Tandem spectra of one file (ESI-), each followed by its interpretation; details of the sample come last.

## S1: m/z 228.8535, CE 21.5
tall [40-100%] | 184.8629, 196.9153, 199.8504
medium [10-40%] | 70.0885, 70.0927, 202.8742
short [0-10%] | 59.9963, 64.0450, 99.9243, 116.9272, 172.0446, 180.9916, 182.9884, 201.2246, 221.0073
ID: Likely inorganic or metal-containing ion. Retention 2422 s.

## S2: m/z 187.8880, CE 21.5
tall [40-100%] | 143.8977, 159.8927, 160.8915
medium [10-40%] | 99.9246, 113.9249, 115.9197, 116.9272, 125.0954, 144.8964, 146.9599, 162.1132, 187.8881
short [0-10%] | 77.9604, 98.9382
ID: Likely inorganic or metal-containing ion. Retention 2424 s.

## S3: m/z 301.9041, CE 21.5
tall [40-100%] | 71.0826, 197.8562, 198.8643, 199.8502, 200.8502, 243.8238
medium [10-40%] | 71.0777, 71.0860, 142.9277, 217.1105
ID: Likely inorganic or metal-containing ion. Retention 2424 s.

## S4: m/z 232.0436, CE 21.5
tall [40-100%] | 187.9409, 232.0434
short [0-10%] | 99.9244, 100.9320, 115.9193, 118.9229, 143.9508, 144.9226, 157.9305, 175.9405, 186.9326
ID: Likely inorganic or metal-containing ion. The spectrum may be mixed. Retention 2426 s.

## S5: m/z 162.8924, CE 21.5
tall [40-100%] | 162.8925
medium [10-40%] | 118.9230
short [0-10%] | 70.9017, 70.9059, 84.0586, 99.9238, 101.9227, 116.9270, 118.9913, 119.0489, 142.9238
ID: Likely inorganic or metal-containing ion. Retention 2429 s.

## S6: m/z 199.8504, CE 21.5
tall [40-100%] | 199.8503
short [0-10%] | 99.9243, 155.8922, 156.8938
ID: Likely inorganic or metal-containing ion. Retention 2430 s.

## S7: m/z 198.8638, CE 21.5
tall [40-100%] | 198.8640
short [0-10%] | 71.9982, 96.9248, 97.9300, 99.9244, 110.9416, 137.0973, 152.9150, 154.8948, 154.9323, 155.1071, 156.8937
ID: Likely inorganic or metal-containing ion. Retention 2430 s.

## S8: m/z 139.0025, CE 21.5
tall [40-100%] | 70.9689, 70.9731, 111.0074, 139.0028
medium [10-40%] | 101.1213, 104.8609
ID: Likely inorganic or metal-containing ion. Retention 2431 s.

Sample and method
Organism: Solanum lycopersicum
MS platform: Thermo Q Exactive Plus Orbitrap
Sample metadata: treatment: hypoxia (48 h waterlogging); extract: isopropanol/chloroform/methanol lipid extraction; method: C30 reversed phase, negative mode; material: roots; strain: Moneymaker; chromatography: Reversed phase; Thermo Accucore C30 (150 x 2.1mm,2.6um)
Title: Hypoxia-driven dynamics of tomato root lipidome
